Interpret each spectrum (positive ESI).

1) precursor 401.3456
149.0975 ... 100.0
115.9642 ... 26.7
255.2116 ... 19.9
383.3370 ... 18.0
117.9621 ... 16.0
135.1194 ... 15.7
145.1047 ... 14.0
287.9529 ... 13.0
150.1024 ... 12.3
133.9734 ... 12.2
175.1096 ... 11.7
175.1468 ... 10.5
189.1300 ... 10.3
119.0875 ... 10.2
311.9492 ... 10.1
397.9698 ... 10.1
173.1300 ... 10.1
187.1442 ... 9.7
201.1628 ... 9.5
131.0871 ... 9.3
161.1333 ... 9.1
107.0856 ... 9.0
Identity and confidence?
Best ion formula, uncertain: C27H45O2+. This scan alone may not settle the call. Observed at 7.5 min.

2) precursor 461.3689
149.0973 ... 100.0 <C10H13O+>
165.0927 ... 40.1 <C10H13O2+>
205.1240 ... 13.0 <C13H17O2+>
150.1015 ... 10.6
191.1086 ... 8.0 <C12H15O2+>
203.1086 ... 6.7 <C13H15O2+>
427.3600 ... 6.0
177.0911 ... 5.8 <C11H13O2+>
166.0924 ... 5.4
163.1143 ... 5.0
219.1433 ... 4.1
187.1132 ... 3.5
231.1366 ... 3.5
203.1440 ... 3.2
217.1244 ... 3.1
109.1029 ... 2.8
149.1355 ... 2.8
189.1271 ... 2.2
190.0972 ... 2.2
189.0923 ... 2.2
175.1136 ... 2.0
289.2176 ... 2.0
Which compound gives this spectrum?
Ion C29H49O4+, likely [M+H]+ of C29H48O4; structure open. Likely class: Prenol lipids. Observed at 11.3 min.
Structure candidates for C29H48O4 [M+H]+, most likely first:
  13'-carboxy-alpha-tocopherol, Cc1c(C)c2c(c(C)c1O)CCC(C)(CCCC(C)CCCC(C)CCCC(C)C(=O)O)O2: 0.14
  Cc1c(C)c2c(c(C)c1O)CC1(OO1)C(C)(CCCC(C)CCCC(C)CCCC(C)C)O2: 0.08
  CCCC(Oc1c(C)c(C)c2c(c1C)CCC(C)(CCCC(C)CCCC(C)C)O2)C(=O)O: 0.06
  something else: 0.72

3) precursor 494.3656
322.3471 ... 100.0 <C22H44N+ (C3H9O6P lost)>
323.3507 ... 17.2
155.0134 ... 13.0
340.3557 ... 11.6 <C22H46NO+ (C3H7O5P lost)>
341.3537 ... 9.5
476.3522 ... 8.0 <C25H51NO5P+ (H2O lost)>
420.3226 ... 6.8 <C22H47NO4P+ (C3H6O2 lost)>
494.3617 ... 6.2 <precursor>
324.3474 ... 5.5
395.2482 ... 5.5
199.1171 ... 5.0
131.0462 ... 4.9
192.0419 ... 4.7 <C6H11NO4P+>
133.0871 ... 4.6
285.1775 ... 4.4
159.1180 ... 4.3 <C12H15+>
321.1318 ... 4.1
457.3552 ... 4.1
198.0626 ... 4.1
223.1702 ... 3.9
Which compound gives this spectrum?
A weak lead: LPE O-20:1, C25H52NO6P, [M+H]+. This scan alone may not settle the call. Observed at 10.4 min.

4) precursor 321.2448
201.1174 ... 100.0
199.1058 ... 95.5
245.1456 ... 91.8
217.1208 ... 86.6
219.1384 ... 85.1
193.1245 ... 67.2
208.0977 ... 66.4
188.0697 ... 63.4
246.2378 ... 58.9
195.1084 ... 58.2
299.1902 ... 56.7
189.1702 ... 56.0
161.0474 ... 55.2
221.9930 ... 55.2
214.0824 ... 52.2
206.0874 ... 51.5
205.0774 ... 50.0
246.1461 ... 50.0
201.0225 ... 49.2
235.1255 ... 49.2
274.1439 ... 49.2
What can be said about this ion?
Best ion formula, uncertain: C20H33O3+. This scan alone may not settle the call. Observed at 9.1 min.

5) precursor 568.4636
368.3545 ... 100.0 <C23H46NO2+>
311.2927 ... 37.8 <C20H39O2+>
369.3598 ... 27.2
568.4609 ... 18.7 <precursor>
185.1363 ... 6.2
102.0920 ... 5.9 <C5H12NO+>
104.1095 ... 5.9
262.1691 ... 5.3
411.2133 ... 5.1
312.3008 ... 4.6
123.1158 ... 4.5 <C9H15+>
134.1068 ... 4.4
394.3664 ... 4.4 <C25H48NO2+ (C8H14O4 lost)>
124.1187 ... 4.3
183.1212 ... 4.1
264.0478 ... 4.0
328.3290 ... 4.0
157.1027 ... 4.0
284.2950 ... 3.9
133.1060 ... 3.6
527.3127 ... 3.6
566.4630 ... 3.6
Annotation?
Ion C33H62NO6+, likely [M+H]+ of C33H61NO6; structure open. Observed at 10.9 min.
Structure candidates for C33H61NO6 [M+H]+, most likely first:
  CCCCCCCCCCCCCCCCCC(=O)OCCN1C(C)(C)CC(OC(=O)CCC(=O)O)CC1(C)C (in silico): 0.22
  something else: 0.78

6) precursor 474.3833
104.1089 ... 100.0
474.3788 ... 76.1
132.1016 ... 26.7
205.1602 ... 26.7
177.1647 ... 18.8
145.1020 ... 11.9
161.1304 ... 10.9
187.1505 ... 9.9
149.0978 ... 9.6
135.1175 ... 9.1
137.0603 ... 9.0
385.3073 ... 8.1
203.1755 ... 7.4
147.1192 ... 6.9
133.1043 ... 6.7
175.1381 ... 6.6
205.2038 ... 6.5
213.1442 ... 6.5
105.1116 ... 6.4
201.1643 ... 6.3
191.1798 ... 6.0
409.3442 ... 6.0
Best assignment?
Best ion formula, uncertain: C26H52NO6+. This scan alone may not settle the call. Observed at 7.7 min.

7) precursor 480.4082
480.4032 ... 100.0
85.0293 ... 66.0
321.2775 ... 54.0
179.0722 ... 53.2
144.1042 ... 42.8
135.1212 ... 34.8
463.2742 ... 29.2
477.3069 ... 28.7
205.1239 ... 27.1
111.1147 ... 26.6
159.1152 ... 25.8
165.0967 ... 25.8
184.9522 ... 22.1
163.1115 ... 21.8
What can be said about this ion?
Best ion formula, uncertain: C29H54NO4+. This scan alone may not settle the call. Observed at 10.5 min.

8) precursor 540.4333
340.3219 ... 100.0 <C21H42NO2+>
283.2626 ... 48.0 <C18H35O2+>
341.3242 ... 24.8
102.0932 ... 16.5
284.2662 ... 11.7
366.3356 ... 10.1 <C23H44NO2+ (C8H14O4 lost)>
123.1173 ... 9.4 <C9H15+>
300.2902 ... 3.3
95.0901 ... 2.9
274.2782 ... 2.9
342.3268 ... 2.8
184.8870 ... 2.7
504.3051 ... 2.6
159.1017 ... 2.5
107.0905 ... 2.3
79.0576 ... 2.3
209.1550 ... 2.0
311.3073 ... 1.9
367.3418 ... 1.9
123.0678 ... 1.8
Identity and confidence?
Ion C31H58NO6+, likely [M+H]+ of C31H57NO6; structure open. Likely class: Fatty Acyls. Observed at 9.4 min.
Structure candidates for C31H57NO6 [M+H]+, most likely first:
  CCCCCCCCCCCCCCCC(=O)OCCN1C(C)(C)CC(OC(=O)CCC(=O)O)CC1(C)C (in silico): 0.23
  something else: 0.77

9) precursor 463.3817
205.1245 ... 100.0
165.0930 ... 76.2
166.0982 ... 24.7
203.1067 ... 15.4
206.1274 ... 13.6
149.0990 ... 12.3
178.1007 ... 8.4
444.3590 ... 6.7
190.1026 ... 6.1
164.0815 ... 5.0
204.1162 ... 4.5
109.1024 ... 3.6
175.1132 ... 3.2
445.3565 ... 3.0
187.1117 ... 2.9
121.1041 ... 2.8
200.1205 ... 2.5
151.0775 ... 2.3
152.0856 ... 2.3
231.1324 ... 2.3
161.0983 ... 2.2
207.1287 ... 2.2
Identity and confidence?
Best ion formula, uncertain: C29H51O4+. Observed at 10.2 min.

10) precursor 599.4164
221.1554 ... 100.0 <C14H21O2+>
165.0919 ... 50.2 <C10H13O2+>
203.1441 ... 25.9 <C14H19O+>
247.1695 ... 14.1 <C16H23O2+>
287.2000 ... 12.8 <C19H27O2+>
147.0831 ... 12.0
222.1582 ... 10.6
157.1044 ... 9.3
166.0942 ... 8.7
299.2015 ... 8.6 <C20H27O2+>
191.1061 ... 8.3 <C12H15O2+>
207.1393 ... 7.8 <C13H19O2+>
327.2312 ... 7.5 <C22H31O2+>
183.1196 ... 7.3
391.2639 ... 7.1 <C27H35O2+>
159.1174 ... 7.0 <C12H15+>
145.1024 ... 6.7 <C11H13+>
161.1329 ... 6.6 <C12H17+>
427.2830 ... 6.4 <C27H39O4+ (C13H16 lost)>
137.0969 ... 5.3 <C9H13O+>
163.1176 ... 4.9
147.1184 ... 4.8 <C11H15+>
Identity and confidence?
Best ion formula, uncertain: C40H55O4+. Observed at 8.2 min.

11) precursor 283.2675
107.0866 ... 100.0 <C8H11+ (C10H24O2 lost)>
135.1175 ... 86.8 <C10H15+ (C8H20O2 lost)>
93.0709 ... 81.6 <C7H9+ (C11H26O2 lost)>
121.1018 ... 77.5 <C9H13+ (C9H22O2 lost)>
95.0869 ... 72.9 <C7H11+ (C11H24O2 lost)>
149.1340 ... 52.7 <C11H17+ (C7H18O2 lost)>
97.0657 ... 44.1 <C6H9O+ (C12H26O lost)>
109.1025 ... 42.3 <C8H13+ (C10H22O2 lost)>
97.1022 ... 32.5 <C7H13+ (C11H22O2 lost)>
91.0554 ... 28.1 <C7H7+ (C11H28O2 lost)>
111.0810 ... 27.7 <C7H11O+ (C11H24O lost)>
139.1130 ... 23.4 <C9H15O+ (C9H20O lost)>
163.1492 ... 21.2
177.1645 ... 20.6
191.1805 ... 18.0
111.1174 ... 17.1 <C8H15+ (C10H20O2 lost)>
125.0968 ... 16.1 <C8H13O+ (C10H22O lost)>
247.2447 ... 12.5 <C18H31+ (2 H2O lost)>
122.1051 ... 11.1
123.1164 ... 11.0 <C9H15+ (C9H20O2 lost)>
81.0701 ... 10.9 <C6H9+>
153.1293 ... 10.8
Annotation?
Ion C18H35O2+, likely [M+H]+ of C18H34O2; structure open. Likely class: Fatty Acyls. Observed at 8.6 min.

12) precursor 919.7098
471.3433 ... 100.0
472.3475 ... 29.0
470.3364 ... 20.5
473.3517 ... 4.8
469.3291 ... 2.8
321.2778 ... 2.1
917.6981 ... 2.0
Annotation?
Best ion formula, uncertain: C56H96NaO8+. This scan alone may not settle the call. Observed at 9.4 min.

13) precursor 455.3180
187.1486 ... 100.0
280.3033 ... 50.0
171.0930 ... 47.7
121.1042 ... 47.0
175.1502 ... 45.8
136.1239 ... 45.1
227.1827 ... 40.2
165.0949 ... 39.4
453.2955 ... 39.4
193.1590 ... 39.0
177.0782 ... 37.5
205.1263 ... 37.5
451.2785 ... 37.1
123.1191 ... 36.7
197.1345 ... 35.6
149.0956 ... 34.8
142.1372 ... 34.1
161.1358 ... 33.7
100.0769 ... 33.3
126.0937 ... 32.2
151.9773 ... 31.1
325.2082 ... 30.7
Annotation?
Best ion formula, uncertain: C29H43O4+. This scan alone may not settle the call. Observed at 8.1 min.

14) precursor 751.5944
357.2791 ... 100.0 <C24H37O2+>
339.2689 ... 28.7 <C24H35O+>
375.2888 ... 27.0 <C24H39O3+>
358.2834 ... 24.0
319.2267 ... 19.1 <C20H31O3+>
359.2946 ... 18.7 <C24H39O2+>
195.1400 ... 9.4 <C12H19O2+>
340.2711 ... 8.4
376.2948 ... 7.9
135.1178 ... 7.3 <C10H15+>
455.3153 ... 7.1 <C29H43O4+>
321.2559 ... 7.1 <C24H33+>
149.1334 ... 6.6 <C11H17+>
161.1334 ... 6.5 <C12H17+>
323.2724 ... 5.7 <C24H35+>
175.1501 ... 4.9
341.2831 ... 4.2 <C24H37O+>
215.1801 ... 4.0 <C16H23+>
229.1634 ... 3.6
247.1724 ... 3.5
147.1203 ... 3.5
181.1236 ... 3.2
What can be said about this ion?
[M+H]+ of C48H78O6; a weak lead is CC(CCC(=O)O)C1CCC2C3CCC4CC(OC(=O)CCC(C)C5CCC6C7CCC8CC(O)CCC8(C)C7CC(O)C56C)CCC4(C)C3CCC12C or something close to it. Likely class: Steroids and steroid derivatives. Observed at 8.4 min.
Structure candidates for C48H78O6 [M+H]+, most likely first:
  CC(CCC(=O)O)C1CCC2C3CCC4CC(OC(=O)CCC(C)C5CCC6C7CC(O)C8CC(O)CCC8(C)C7CCC56C)CCC4(C)C3CCC12C: 0.12
  CC(CCC(=O)OC1CCC2(C)C(CCC3C2CC(O)C2(C)C(C(C)CCC(=O)O)CCC32)C1)C1CCC2C3CCC4CC(O)CCC4(C)C3CCC12C: 0.09
  CC(CCC(=O)O)C1CCC2C3CCC4CC(OC(=O)CCC(C)C5CCC6C7CCC8CC(O)CCC8(C)C7CC(O)C56C)CCC4(C)C3CCC12C: 0.08
  CC(CCC(=O)OC1CCC2(C)C(C1)CC(O)C1C2CCC2(C)C(C(C)CCC(=O)O)CCC12)C1CCC2C3CCC4CC(O)CCC4(C)C3CCC12C (in silico): 0.06
  CC(CCC(=O)O)C1CCC2C3CCC4CC(OC(=O)CCC(C)C5CCC6C7C(O)CC8CC(O)CCC8(C)C7CCC56C)CCC4(C)C3CCC12C: 0.05
  something else: 0.60

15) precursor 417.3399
137.0608 ... 100.0 <C8H9O2+>
165.0923 ... 12.5 <C10H13O2+>
138.0648 ... 11.5
177.0925 ... 10.1 <C11H13O2+>
207.1018 ... 8.6 <C12H15O3+>
203.1095 ... 7.1
271.2079 ... 5.9 <C19H27O+ (C8H18O2 lost)>
191.1075 ... 5.8 <C12H15O2+>
217.1247 ... 5.1 <C14H17O2+>
163.0786 ... 5.1
189.0905 ... 4.2 <C12H13O2+>
151.0789 ... 3.3
161.1319 ... 2.7
253.2055 ... 2.4
205.1217 ... 2.4
147.1184 ... 2.3
163.1108 ... 2.2
178.0952 ... 2.2
161.0974 ... 2.1
135.1180 ... 2.1
203.1438 ... 2.0
272.2124 ... 2.0
Identity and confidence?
Best ion formula, uncertain: C27H45O3+. This scan alone may not settle the call. Observed at 8.7 min.

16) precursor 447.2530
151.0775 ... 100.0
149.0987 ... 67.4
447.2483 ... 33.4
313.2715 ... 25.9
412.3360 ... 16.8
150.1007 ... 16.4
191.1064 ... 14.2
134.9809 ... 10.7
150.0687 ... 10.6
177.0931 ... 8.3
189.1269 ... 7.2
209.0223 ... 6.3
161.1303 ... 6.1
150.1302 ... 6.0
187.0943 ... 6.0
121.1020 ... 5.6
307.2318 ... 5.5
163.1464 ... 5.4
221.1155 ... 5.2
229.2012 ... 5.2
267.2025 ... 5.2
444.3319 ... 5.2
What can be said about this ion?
Best ion formula, uncertain: C20H41NaO7P+. This ion alone may not settle the call. Much of the strong signal is not assigned to this ion. Observed at 8.2 min.

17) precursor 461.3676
203.1072 ... 100.0 <C13H15O2+>
165.0925 ... 96.8 <C10H13O2+>
225.0433 ... 46.4
299.0630 ... 42.8
223.0655 ... 22.9
229.1234 ... 19.6 <C15H17O2+>
149.0983 ... 14.9
166.0962 ... 14.6
204.1104 ... 13.9
164.0826 ... 13.5
226.0458 ... 12.6
178.0994 ... 12.5
191.1105 ... 10.9
444.3621 ... 10.1
285.0099 ... 9.3
205.1250 ... 9.0
177.0903 ... 8.6 <C11H13O2+>
281.0523 ... 7.3
426.3516 ... 7.2
135.0828 ... 7.1
300.0630 ... 6.9
201.1269 ... 6.9 <C14H17O+>
Identity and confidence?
Best ion formula, uncertain: C29H49O4+. Likely class: Prenol lipids. Observed at 10.1 min.
Structure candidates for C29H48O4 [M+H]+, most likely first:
  13'-carboxy-alpha-tocopherol, Cc1c(C)c2c(c(C)c1O)CCC(C)(CCCC(C)CCCC(C)CCCC(C)C(=O)O)O2: 0.30
  Cc1c(C)c2c(c(C)c1O)CC1(OO1)C(C)(CCCC(C)CCCC(C)CCCC(C)C)O2: 0.10
  Cc1c(C)c2c(c(C)c1O)CC(=O)C(C)(CCCC(C)CCCC(C)CCCC(C)CO)O2 (in silico): 0.04
  something else: 0.56

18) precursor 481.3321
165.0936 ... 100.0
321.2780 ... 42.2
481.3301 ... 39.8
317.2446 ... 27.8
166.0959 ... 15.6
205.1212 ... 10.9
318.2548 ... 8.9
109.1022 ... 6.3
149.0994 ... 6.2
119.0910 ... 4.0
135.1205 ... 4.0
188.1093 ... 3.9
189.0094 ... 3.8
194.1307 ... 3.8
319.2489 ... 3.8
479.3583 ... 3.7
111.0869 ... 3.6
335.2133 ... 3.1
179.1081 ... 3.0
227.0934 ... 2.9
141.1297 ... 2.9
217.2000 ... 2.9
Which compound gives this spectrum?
Best ion formula, uncertain: C29H46NaO4+. This ion alone may not settle the call. Observed at 9.3 min.

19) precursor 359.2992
135.1184 ... 100.0 <C10H15+>
121.1024 ... 79.7 <C9H13+>
149.1336 ... 75.4 <C11H17+>
107.0870 ... 67.5 <C8H11+>
109.1024 ... 58.3 <C8H13+>
359.2948 ... 40.0 <precursor>
163.1496 ... 39.4 <C12H19+ (C12H20O2 lost)>
95.0863 ... 35.8 <C7H11+>
147.1184 ... 35.6 <C11H15+>
133.1022 ... 33.5 <C10H13+>
189.1648 ... 30.2 <C14H21+ (C10H18O2 lost)>
161.1340 ... 28.7 <C12H17+ (C12H22O2 lost)>
195.1398 ... 28.2 <C12H19O2+ (C12H20 lost)>
177.1288 ... 26.4 <C12H17O+ (C12H22O lost)>
93.0706 ... 25.4 <C7H9+>
175.1498 ... 22.9 <C13H19+ (C11H20O2 lost)>
177.1651 ... 20.5 <C13H21+ (C11H18O2 lost)>
181.1241 ... 20.5 <C11H17O2+ (C13H22 lost)>
119.0872 ... 19.9 <C9H11+>
249.1862 ... 18.1 <C16H25O2+ (C8H14 lost)>
123.1188 ... 17.7
159.1189 ... 17.0
What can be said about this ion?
[M+H-H2O]+ of C24H40O3; best candidate, uncertain: Lithocholic acid, CC(CCC(=O)O)C1CCC2C3CCC4CC(O)CCC4(C)C3CCC12C. Observed at 7.8 min.
Structure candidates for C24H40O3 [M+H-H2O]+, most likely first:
  Lithocholic acid, CC(CCC(=O)O)C1CCC2C3CCC4CC(O)CCC4(C)C3CCC12C: 0.59
  CC(CCC(=O)O)C1CCC2C3CCC4CCCC(O)C4(C)C3CCC12C: 0.04
  7alpha-Hydroxy-5beta-cholan-24-oic Acid, CC(CCC(=O)O)C1CCC2C3C(O)CC4CCCCC4(C)C3CCC12C: 0.03
  something else: 0.34

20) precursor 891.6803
457.3282 ... 100.0
458.3312 ... 28.6
456.3215 ... 25.4
455.3188 ... 5.3 <C29H43O4+>
459.3307 ... 4.7
461.2631 ... 3.4
889.6348 ... 1.5
417.3281 ... 1.3
321.2745 ... 1.0
Identity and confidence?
Best ion formula, uncertain: C54H92NaO8+. Likely class: Steroids and steroid derivatives. Observed at 8.8 min.
Structure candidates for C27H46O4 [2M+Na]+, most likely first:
  CC(CO)CCC1OC2CC3C4CC(O)C5CC(O)CCC5(C)C4CCC3(C)C2C1C: 0.08
  CC1C(CCC(C)(O)CO)OC2CC3C4CCC5CC(O)CCC5(C)C4CCC3(C)C21: 0.07
  5beta-Cholest-25-ene-3alpha,7alpha,12alpha,24-tetrol, C=C(C)C(O)CCC(C)C1CCC2C3C(O)CC4CC(O)CCC4(C)C3CC(O)C12C: 0.05
  something else: 0.80

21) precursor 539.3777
395.2551 ... 100.0 <C24H36NaO3+ (C8H16O2 lost)>
539.3704 ... 58.6 <precursor>
396.2581 ... 41.7
256.2715 ... 5.5
537.2767 ... 5.4
397.2706 ... 5.2
400.1858 ... 4.2
380.1573 ... 3.7
135.1135 ... 3.6
239.0363 ... 3.4
395.1464 ... 3.4
399.1892 ... 3.3
284.2903 ... 3.3
536.2739 ... 3.1
395.1806 ... 3.0
282.2782 ... 2.9
537.4351 ... 2.8
283.0617 ... 2.7
273.0495 ... 2.7
285.0046 ... 2.6
311.2973 ... 2.5
165.1002 ... 2.4
What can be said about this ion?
Ion C32H52NaO5+, likely [M+Na]+ of C32H52O5; structure open. Observed at 12.0 min.
Structure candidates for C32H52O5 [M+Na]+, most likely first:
  CCCCCCCC(=O)OC1CCC2(C)C(CCC3C2CC(=O)C2(C)C(C(C)CCC(=O)O)CCC32)C1 (in silico): 0.15
  something else: 0.85

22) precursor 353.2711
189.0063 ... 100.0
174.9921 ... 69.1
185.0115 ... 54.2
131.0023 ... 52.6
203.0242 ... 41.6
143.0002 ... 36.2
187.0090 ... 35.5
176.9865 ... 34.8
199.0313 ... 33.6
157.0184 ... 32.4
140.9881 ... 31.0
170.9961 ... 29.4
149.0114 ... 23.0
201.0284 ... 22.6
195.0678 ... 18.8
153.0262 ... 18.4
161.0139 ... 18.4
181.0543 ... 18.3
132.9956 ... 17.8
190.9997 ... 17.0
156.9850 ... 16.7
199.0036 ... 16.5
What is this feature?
Best ion formula, uncertain: C21H37O4+. This scan alone may not settle the call. Much of the strong signal is not assigned to this ion. Observed at 10.3 min.

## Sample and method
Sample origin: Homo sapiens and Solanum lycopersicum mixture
Acquired on: maXis
Extract: 70/30 methanol/water, SPE Oasis HLB
Serum percent: 0
Material: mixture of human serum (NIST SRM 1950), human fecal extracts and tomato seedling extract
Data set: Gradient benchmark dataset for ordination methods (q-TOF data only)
